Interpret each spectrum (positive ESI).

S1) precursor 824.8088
- major (above 20% of base peak): 537.524 [C35H69O3+],551.505,551.540 [C36H71O3+]
- minor (below 20%): 523.508 [C34H67O3+],550.496,565.519,565.549,578.519,579.533,807.777 [C52H103O5+ loss of NH3]
ID: The ion is C52H106NO5+. tR 11.0 min.

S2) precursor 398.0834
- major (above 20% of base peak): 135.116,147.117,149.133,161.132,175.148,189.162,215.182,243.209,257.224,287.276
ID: Ion formula probably C18H21ClNO5S+. tR 10.8 min.

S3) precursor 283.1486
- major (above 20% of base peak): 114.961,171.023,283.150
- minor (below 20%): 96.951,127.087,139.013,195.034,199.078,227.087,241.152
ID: Precursor loses C4H8 to 227.087. No confident formula. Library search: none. tR 13.3 min.

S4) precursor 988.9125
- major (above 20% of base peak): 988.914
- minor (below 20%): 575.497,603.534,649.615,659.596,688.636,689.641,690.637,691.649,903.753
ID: Ion formula probably C63H120NO6+. What was isolated is the M+2 isotope of that ion. tR 11.2 min.

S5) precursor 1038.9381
- major (above 20% of base peak): 1038.943 [precursor]
- minor (below 20%): 625.518 [C41H69O4+],653.557,691.663,717.675 [C47H89O4+],737.648 [C49H85O4+],739.665 [C49H87O4+],765.691,1019.905,1021.921 [C67H121O6+ loss of NH3]
ID: Ion formula probably C67H124NO6+. tR 11.6 min.

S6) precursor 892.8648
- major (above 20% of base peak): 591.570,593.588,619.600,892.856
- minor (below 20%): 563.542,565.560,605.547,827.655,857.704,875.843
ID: No confident formula. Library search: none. tR 11.5 min.

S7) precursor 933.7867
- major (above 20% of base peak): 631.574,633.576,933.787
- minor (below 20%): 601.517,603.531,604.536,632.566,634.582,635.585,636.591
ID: Ion formula probably C61H105O6+. This ion alone may not settle the call. tR 10.9 min.

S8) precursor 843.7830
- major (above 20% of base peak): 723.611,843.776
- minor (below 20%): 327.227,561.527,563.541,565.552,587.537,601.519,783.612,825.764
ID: Ion formula probably C55H103O5+. tR 10.8 min.

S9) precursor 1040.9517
- major (above 20% of base peak): 1040.958 [precursor]
- minor (below 20%): 573.489 [C37H65O4+],601.519 [C39H69O4+],629.549 [C41H73O4+],739.659 [C49H87O4+],741.674 [C49H89O4+],743.690 [C49H91O4+],767.690 [C51H91O4+],769.713,1023.932 [C67H123O6+ loss of NH3]
ID: Ion formula probably C67H126NO6+. tR 11.6 min.

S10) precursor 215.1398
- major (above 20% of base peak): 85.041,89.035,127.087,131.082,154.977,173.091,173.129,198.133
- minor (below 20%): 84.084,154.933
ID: Precursor loses C2H2O to 173.129. Candidate ion formulas, none certain: C10H19N2O3+ 0.33. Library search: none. tR 13.4 min.

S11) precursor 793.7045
- major (above 20% of base peak): 263.239,462.298,493.442,494.426,495.446,496.450,519.434 [C28H59N2O6+],520.448,548.466 [C34H62NO4+],576.508
ID: Ion formula probably C48H93N2O6+. tR 11.2 min.

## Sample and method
Species named by the depositors: Homo sapiens/Rattus norvegicus
Method: QTOF positive mode
Title: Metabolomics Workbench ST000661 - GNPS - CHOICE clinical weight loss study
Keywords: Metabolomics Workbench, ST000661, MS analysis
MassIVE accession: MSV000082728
